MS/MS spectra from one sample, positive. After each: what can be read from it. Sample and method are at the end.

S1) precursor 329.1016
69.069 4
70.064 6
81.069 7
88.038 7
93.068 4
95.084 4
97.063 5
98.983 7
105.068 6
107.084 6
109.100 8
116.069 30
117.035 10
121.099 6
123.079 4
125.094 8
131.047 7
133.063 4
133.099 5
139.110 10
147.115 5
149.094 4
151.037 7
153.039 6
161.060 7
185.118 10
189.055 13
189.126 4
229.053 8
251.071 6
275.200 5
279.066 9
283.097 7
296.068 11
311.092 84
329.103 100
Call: Best ion formula, uncertain: C18H17O6+. Retention 10.9 min.
Peak assignments: 161.060 = C10H9O2+; 189.055 = C11H9O3+; 251.071 = C16H11O3+; 279.066 = C17H11O4+; 283.097 = C17H15O4+; 296.068 = C17H12O5+•; 311.092 = C18H15O5+; 329.103 = C18H17O6+ precursor

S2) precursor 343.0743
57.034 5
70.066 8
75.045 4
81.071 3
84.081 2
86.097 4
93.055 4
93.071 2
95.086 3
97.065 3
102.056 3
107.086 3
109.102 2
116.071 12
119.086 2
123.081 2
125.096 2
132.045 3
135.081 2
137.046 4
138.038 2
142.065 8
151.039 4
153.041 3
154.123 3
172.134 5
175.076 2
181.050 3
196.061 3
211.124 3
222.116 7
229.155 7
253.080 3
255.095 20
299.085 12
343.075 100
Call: Ranked ion formulas (unconfirmed): C17H15N2O4S+ (82% of fragment height). The first would be C17H14N2O4S as [M+H]+. If C17H15N2O4S+: main product ions: 299.085 C16H15N2O2S+, 255.095 C15H15N2S+, 253.080 C15H13N2S+, 211.124 C14H15N2+, 196.061 C9H10NO4+, 181.050 C9H9O4+, 175.076 C11H11O2+, 151.039 C8H7O3+, 142.065 C10H8N+, 138.038 C7H8NS+, 135.081 C9H11O+, 132.045 C8H6NO+, 119.086 C9H11+, 102.056 C4H8NO2+, 97.065 C6H9O+, 93.071 C7H9+, 81.071 C6H9+, 75.045 C3H7O2+, 70.066 C4H8N+, 57.034 C3H5O+. Losses from the precursor: CO2 to 299.085. Retention 10.9 min.

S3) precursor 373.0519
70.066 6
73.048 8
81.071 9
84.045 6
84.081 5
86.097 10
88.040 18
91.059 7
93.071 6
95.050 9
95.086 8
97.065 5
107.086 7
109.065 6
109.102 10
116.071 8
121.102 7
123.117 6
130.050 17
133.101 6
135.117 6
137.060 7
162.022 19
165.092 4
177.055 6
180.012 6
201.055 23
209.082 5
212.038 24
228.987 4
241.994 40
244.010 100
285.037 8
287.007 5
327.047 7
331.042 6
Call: Ranked ion formulas (unconfirmed): C13H13N2O11+ (86% of fragment height); C14H17N2O6S2+ (96% of fragment height). The first would be C13H12N2O11 as [M+H]+. If C13H13N2O11+: main product ions: 331.042 C11H11N2O10+, 327.047 C12H11N2O9+, 285.037 C10H9N2O8+, 244.010 C8H6NO8+, 209.082 C11H13O4+, 201.055 C12H9O3+, 177.055 C10H9O3+, 165.092 C10H13O2+, 137.060 C8H9O2+, 130.050 C5H8NO3+, 109.065 C7H9O+, 97.065 C6H9O+, 95.050 C6H7O+, 93.071 C7H9+, 88.040 C3H6NO2+, 84.045 C4H6NO+, 81.071 C6H9+, 70.066 C4H8N+. Losses from the precursor: C5H7NO3 to 244.010. Retention 10.9 min.

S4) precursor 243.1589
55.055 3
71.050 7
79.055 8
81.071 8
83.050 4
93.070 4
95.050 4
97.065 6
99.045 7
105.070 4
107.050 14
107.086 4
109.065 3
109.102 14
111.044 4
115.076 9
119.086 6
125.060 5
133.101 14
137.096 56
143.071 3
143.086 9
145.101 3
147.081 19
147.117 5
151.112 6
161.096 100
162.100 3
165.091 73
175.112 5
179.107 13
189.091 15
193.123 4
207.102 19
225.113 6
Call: Likely formula C13H22O4 ([M+H]+, ion C13H23O4+). Retention 10.9 min.
Peak assignments: 71.050 = C4H7O+; 79.055 = C6H7+; 81.071 = C6H9+; 83.050 = C5H7O+; 97.065 = C6H9O+; 99.045 = C5H7O2+; 105.070 = C8H9+; 107.050 = C7H7O+; 109.102 = C8H13+; 115.076 = C6H11O2+; 119.086 = C9H11+; 125.060 = C7H9O2+; 133.101 = C10H13+; 137.096 = C9H13O+; 143.086 = C11H11+; 147.081 = C10H11O+; 147.117 = C11H15+; 151.112 = C10H15O+; 161.096 = C11H13O+; 165.091 = C10H13O2+; 175.112 = C12H15O+; 179.107 = C11H15O2+

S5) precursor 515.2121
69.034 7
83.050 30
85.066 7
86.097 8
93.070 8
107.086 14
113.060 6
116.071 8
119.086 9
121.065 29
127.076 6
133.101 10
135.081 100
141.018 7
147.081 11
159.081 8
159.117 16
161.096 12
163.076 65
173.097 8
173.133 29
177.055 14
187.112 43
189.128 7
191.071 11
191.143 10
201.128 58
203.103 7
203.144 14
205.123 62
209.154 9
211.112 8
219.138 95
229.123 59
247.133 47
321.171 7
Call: Best ion formula, uncertain: C24H35O12+. Retention 11.0 min.
Peak assignments: 69.034 = C4H5O+; 83.050 = C5H7O+; 85.066 = C5H9O+; 93.070 = C7H9+; 107.086 = C8H11+; 113.060 = C6H9O2+; 119.086 = C9H11+; 121.065 = C8H9O+; 127.076 = C7H11O2+; 133.101 = C10H13+; 135.081 = C9H11O+; 141.018 = C6H5O4+; 147.081 = C10H11O+; 159.081 = C11H11O+; 159.117 = C12H15+; 161.096 = C11H13O+; 163.076 = C10H11O2+; 173.097 = C12H13O+; 173.133 = C13H17+; 177.055 = C10H9O3+; 187.112 = C13H15O+; 189.128 = C13H17O+; 191.071 = C11H11O3+; 191.143 = C13H19O+; 201.128 = C14H17O+; 203.144 = C14H19O+; 205.123 = C13H17O2+; 209.154 = C13H21O2+; 211.112 = C15H15O+; 219.138 = C14H19O2+; 229.123 = C15H17O2+; 247.133 = C15H19O3+; 321.171 = C18H25O5+

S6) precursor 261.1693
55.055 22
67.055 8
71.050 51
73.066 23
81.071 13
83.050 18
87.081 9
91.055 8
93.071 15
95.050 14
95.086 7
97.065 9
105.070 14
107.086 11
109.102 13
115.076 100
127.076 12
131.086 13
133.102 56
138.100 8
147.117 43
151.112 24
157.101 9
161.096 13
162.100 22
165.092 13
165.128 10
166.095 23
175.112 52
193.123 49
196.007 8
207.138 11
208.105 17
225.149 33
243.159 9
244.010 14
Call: Likely formula C13H24O5 ([M+H]+, ion C13H25O5+). Retention 11.0 min.
Peak assignments: 55.055 = C4H7+; 67.055 = C5H7+; 71.050 = C4H7O+; 73.066 = C4H9O+; 81.071 = C6H9+; 83.050 = C5H7O+; 87.081 = C5H11O+; 91.055 = C7H7+; 93.071 = C7H9+; 95.050 = C6H7O+; 95.086 = C7H11+; 97.065 = C6H9O+; 105.070 = C8H9+; 107.086 = C8H11+; 109.102 = C8H13+; 115.076 = C6H11O2+; 127.076 = C7H11O2+; 131.086 = C10H11+; 133.102 = C10H13+; 147.117 = C11H15+; 151.112 = C10H15O+; 157.101 = C12H13+; 161.096 = C11H13O+; 165.092 = C10H13O2+; 165.128 = C11H17O+; 175.112 = C12H15O+; 193.123 = C12H17O2+; 207.138 = C13H19O2+; 225.149 = C13H21O3+; 243.159 = C13H23O4+

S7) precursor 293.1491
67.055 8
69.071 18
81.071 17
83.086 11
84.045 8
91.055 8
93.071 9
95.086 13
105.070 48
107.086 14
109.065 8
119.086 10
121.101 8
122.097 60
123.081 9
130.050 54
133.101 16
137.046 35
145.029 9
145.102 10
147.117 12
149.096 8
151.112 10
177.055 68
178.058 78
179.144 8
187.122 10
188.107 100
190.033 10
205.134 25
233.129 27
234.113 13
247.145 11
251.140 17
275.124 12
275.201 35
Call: Best ion formula, uncertain: C15H21N2O4+. This spectrum alone may not be enough to confirm it. Retention 11.0 min.
Peak assignments: 67.055 = C5H7+; 69.071 = C5H9+; 81.071 = C6H9+; 83.086 = C6H11+; 84.045 = C4H6NO+; 91.055 = C7H7+; 93.071 = C7H9+; 95.086 = C7H11+; 105.070 = C8H9+; 107.086 = C8H11+; 109.065 = C7H9O+; 119.086 = C9H11+; 121.101 = C9H13+; 122.097 = C8H12N+; 123.081 = C8H11O+; 130.050 = C5H8NO3+; 133.101 = C10H13+; 145.029 = C9H5O2+; 145.102 = C11H13+; 147.117 = C11H15+; 149.096 = C10H13O+; 151.112 = C10H15O+; 177.055 = C10H9O3+; 179.144 = C12H19O+; 188.107 = C12H14NO+; 205.134 = C12H17N2O+; 233.129 = C13H17N2O2+; 234.113 = C13H16NO3+; 247.145 = C14H19N2O2+; 251.140 = C13H19N2O3+
Possible structures for C15H20N2O4 [M+H]+ (probability): COC(=O)C(Cc1ccccc1)NC(=O)C(C)NC(C)=O (in silico) 15%; none of these 85%

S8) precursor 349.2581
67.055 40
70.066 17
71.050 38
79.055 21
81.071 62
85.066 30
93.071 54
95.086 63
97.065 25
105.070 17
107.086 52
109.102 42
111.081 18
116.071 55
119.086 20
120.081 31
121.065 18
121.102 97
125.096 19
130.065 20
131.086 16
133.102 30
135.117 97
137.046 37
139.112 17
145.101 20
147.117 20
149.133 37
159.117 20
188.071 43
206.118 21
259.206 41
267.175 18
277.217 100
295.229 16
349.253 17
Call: By mass alone: 159.117 C12H15+, 149.133 C11H17+, 147.117 C11H15+, 145.101 C11H13+, 135.117 C10H15+, 133.102 C10H13+, 131.086 C10H11+, 130.065 C9H8N+, 121.102 C9H13+, 120.081 C8H10N+, 119.086 C9H11+, 116.071 C5H10NO2+, 109.102 C8H13+, 107.086 C8H11+, 105.070 C8H9+, 97.065 C6H9O+, 95.086 C7H11+, 93.071 C7H9+, 85.066 C5H9O+, 81.071 C6H9+, 79.055 C6H7+, 71.050 C4H7O+, 70.066 C4H8N+, 67.055 C5H7+. Often a marker: 130.065 (indole methylene), 120.081 (phenylalanine immonium), 70.066 (proline immonium); isomers are possible. Retention 11.0 min.

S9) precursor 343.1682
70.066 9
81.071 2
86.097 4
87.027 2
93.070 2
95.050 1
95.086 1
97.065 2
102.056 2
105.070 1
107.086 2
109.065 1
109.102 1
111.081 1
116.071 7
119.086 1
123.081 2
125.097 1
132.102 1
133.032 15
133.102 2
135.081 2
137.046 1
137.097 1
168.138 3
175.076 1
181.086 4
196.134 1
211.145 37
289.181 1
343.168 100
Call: Ranked ion formulas (unconfirmed): C16H27N2O4S+ (100% of fragment height). By mass alone: 133.102 C10H13+, 116.071 C5H10NO2+, 97.065 C6H9O+, 86.097 C5H12N+, 70.066 C4H8N+. Often a marker: 70.066 (proline immonium); isomers are possible. Retention 11.0 min.

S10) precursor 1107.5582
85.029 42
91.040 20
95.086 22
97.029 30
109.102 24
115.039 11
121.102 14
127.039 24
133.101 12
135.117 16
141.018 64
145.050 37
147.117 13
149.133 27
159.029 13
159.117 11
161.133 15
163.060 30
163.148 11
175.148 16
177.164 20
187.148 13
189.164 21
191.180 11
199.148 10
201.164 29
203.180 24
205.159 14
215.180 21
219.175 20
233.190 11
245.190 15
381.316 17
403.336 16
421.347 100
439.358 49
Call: [M+H]+ of C53H86O24; a weak lead is CC1(C)CC2C3=CCC4C5(C)CCC(OC6OC(C(=O)O)C(O)C(O)C6OC6OC(CO)C(O)C(O)C6OC6OC(CO)C(O)C(O)C6O)C(C)(CO)C5CCC4(C)C3(C)CCC2(C)C(OC2OCC(O)C(O)C2O)C1O or something close to it. Likely class: Prenol lipids. Retention 11.0 min.
Peak assignments: 85.029 = C4H5O2+; 91.040 = C3H7O3+; 95.086 = C7H11+; 97.029 = C5H5O2+; 109.102 = C8H13+; 115.039 = C5H7O3+; 121.102 = C9H13+; 127.039 = C6H7O3+; 133.101 = C10H13+; 135.117 = C10H15+; 141.018 = C6H5O4+; 145.050 = C6H9O4+; 147.117 = C11H15+; 149.133 = C11H17+; 159.029 = C6H7O5+; 159.117 = C12H15+; 161.133 = C12H17+; 163.060 = C6H11O5+; 163.148 = C12H19+; 175.148 = C13H19+; 177.164 = C13H21+; 187.148 = C14H19+; 189.164 = C14H21+; 191.180 = C14H23+; 199.148 = C15H19+; 201.164 = C15H21+; 203.180 = C15H23+; 205.159 = C14H21O+; 215.180 = C16H23+; 219.175 = C15H23O+; 233.190 = C16H25O+; 245.190 = C17H25O+; 381.316 = C27H41O+; 403.336 = C30H43+; 421.347 = C30H45O+; 439.358 = C30H47O2+
Possible structures for C53H86O24 [M+H]+ (probability): Soyasaponin A2, CC1(C)CC2C3=CCC4C5(C)CCC(OC6OC(C(=O)O)C(O)C(O)C6OC6OC(CO)C(O)C(O)C6O)C(C)(CO)C5CCC4(C)C3(C)CCC2(C)C(OC2OCC(O)C(OC3OC(CO)C(O)C(O)C3O)C2O)C1O 30%; CC1(C)CC2C3=CCC4C5(C)CCC(OC6OC(C(=O)O)C(O)C(O)C6OC6OC(CO)C(O)C(O)C6O)C(C)(CO)C5CCC4(C)C3(C)CCC2(C)C(OC2OCC(O)C(O)C2OC2OC(CO)C(O)C(O)C2O)C1O 12%; CC1(C)CC2C3=CCC4C5(C)CCC(OC6OC(C(=O)O)C(O)C(O)C6OC6OC(CO)C(O)C(O)C6OC6OC(CO)C(O)C(O)C6O)C(C)(CO)C5CCC4(C)C3(C)CCC2(C)C(OC2OCC(O)C(O)C2O)C1O 6%; CC1(C)CC(O)C2(CO)C(O)CC3(C)C(=CCC4C5(C)CCC(OC6OC(C(=O)O)C(O)C(OC7OCC(O)C(O)C7OC7OC(CO)C(O)C(O)C7O)C6OC6OC(CO)C(O)C(O)C6O)C(C)(C)C5CCC43C)C2C1 6%; none of these 46%

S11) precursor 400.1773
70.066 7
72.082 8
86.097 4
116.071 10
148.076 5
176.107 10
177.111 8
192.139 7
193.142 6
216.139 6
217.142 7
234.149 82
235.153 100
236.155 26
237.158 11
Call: By mass alone: 116.071 C5H10NO2+, 72.082 C4H10N+, 70.066 C4H8N+. Retention 11.0 min.

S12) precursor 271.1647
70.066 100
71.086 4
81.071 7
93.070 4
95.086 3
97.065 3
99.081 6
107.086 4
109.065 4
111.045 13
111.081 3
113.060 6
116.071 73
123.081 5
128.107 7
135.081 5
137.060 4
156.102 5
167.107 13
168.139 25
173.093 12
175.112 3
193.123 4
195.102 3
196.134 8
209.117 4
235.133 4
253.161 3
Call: Best ion formula, uncertain: C13H23N2O4+. Another ion of the same compound would help confirm this. Retention 11.0 min.
Peak assignments: 70.066 = C4H8N+; 81.071 = C6H9+; 99.081 = C6H11O+; 107.086 = C8H11+; 109.065 = C7H9O+; 111.045 = C6H7O2+; 113.060 = C6H9O2+; 116.071 = C5H10NO2+; 123.081 = C8H11O+; 128.107 = C7H14NO+; 135.081 = C9H11O+; 156.102 = C8H14NO2+; 167.107 = C10H15O2+; 168.139 = C10H18NO+; 173.093 = C7H13N2O3+; 196.134 = C11H18NO2+

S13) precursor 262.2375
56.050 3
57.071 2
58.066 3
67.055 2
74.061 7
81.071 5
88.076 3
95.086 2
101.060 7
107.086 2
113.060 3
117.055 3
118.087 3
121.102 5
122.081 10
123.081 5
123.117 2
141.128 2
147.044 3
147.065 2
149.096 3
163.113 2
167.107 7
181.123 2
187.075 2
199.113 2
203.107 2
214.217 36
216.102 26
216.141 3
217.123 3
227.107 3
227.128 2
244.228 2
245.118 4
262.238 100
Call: Best ion formula, uncertain: C14H32NO3+. Retention 11.0 min.
Peak assignments: 56.050 = C3H6N+; 57.071 = C4H9+; 58.066 = C3H8N+; 67.055 = C5H7+; 74.061 = C3H8NO+; 81.071 = C6H9+; 88.076 = C4H10NO+; 95.086 = C7H11+; 101.060 = C5H9O2+; 107.086 = C8H11+; 113.060 = C6H9O2+; 117.055 = C5H9O3+; 118.087 = C5H12NO2+; 121.102 = C9H13+; 122.081 = C4H12NO3+; 123.081 = C8H11O+; 123.117 = C9H15+; 141.128 = C9H17O+; 214.217 = C13H28NO+; 244.228 = C14H30NO2+; 262.238 = C14H32NO3+ precursor
Possible structures for C14H28O3 [M+NH4]+ (probability): hydroxytetradecanoate, CCCCCCCCCCCC(O)CC(=O)O 10%; methyl (6S)-6-hydroxytridecanoate, CCCCCCCC(O)CCCCC(=O)OC 6%; 2-hydroxymyristate, CCCCCCCCCCCCC(O)C(=O)O 4%; none of these 80%

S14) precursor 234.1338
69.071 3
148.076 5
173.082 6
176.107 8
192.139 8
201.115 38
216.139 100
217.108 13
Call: Ion formula C10H20NO5+; adduct and structure open. A better scan would help confirm this. Much of the strong signal is not assigned to this ion. Retention 11.1 min.

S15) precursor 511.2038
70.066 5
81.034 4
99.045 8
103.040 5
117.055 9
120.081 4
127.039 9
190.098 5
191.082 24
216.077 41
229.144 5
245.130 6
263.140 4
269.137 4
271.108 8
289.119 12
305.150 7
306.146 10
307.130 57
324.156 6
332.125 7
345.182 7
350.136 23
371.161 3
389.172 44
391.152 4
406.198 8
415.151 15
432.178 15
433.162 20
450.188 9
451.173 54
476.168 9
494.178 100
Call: Ranked ion formulas (unconfirmed): C22H31N4O10+ (100% of fragment height); C23H35N4O5S2+ (100% of fragment height). If C22H31N4O10+: peaks explained: 494.178 C22H28N3O10+, 476.168 C22H26N3O9+, 451.173 C21H27N2O9+, 450.188 C21H28N3O8+, 433.162 C21H25N2O8+, 432.178 C21H26N3O7+, 415.151 C21H23N2O7+, 406.198 C20H28N3O6+, 389.172 C20H25N2O6+, 350.136 C16H20N3O6+, 345.182 C19H25N2O4+, 332.125 C16H18N3O5+, 324.156 C15H22N3O5+, 307.130 C15H19N2O5+, 306.146 C15H20N3O4+, 305.150 C16H21N2O4+, 289.119 C15H17N2O4+, 271.108 C15H15N2O3+, 263.140 C14H19N2O3+, 245.130 C14H17N2O2+, 229.144 C12H21O4+, 216.077 C11H10N3O2+, 191.082 C10H11N2O2+, 190.098 C10H12N3O+, 127.039 C6H7O3+, 117.055 C5H9O3+, 103.040 C4H7O3+, 99.045 C5H7O2+, 70.066 C4H8N+. Losses from the precursor: NH3 to 494.178. Retention 11.1 min.

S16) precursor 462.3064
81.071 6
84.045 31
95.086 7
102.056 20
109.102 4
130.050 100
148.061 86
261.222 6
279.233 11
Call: Likely formula C23H43NO8 ([M+H]+, ion C23H44NO8+). Retention 11.1 min.
Peak assignments: 81.071 = C6H9+; 84.045 = C4H6NO+; 95.086 = C7H11+; 102.056 = C4H8NO2+; 109.102 = C8H13+; 130.050 = C5H8NO3+; 148.061 = C5H10NO4+; 279.233 = C18H31O2+
Possible structures for C23H43NO8 [M+H]+ (probability): O=C(O)CCC(NC(=O)CCCCCCCC(O)C(O)CCCCCCCCO)C(=O)O (in silico) 15%; none of these 85%

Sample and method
Organism: Mus musculus
MS platform: Q-Exactive
Study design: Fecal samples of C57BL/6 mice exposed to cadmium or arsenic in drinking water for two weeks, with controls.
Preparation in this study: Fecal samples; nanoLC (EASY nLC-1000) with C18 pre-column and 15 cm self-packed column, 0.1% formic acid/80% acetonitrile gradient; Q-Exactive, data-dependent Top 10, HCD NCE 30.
Time: 2 weeks exposure
Method: nanoLC Q-Exactive positive DDA
Strain: C57BL/6
Medium: drinking water
Material: feces
Title: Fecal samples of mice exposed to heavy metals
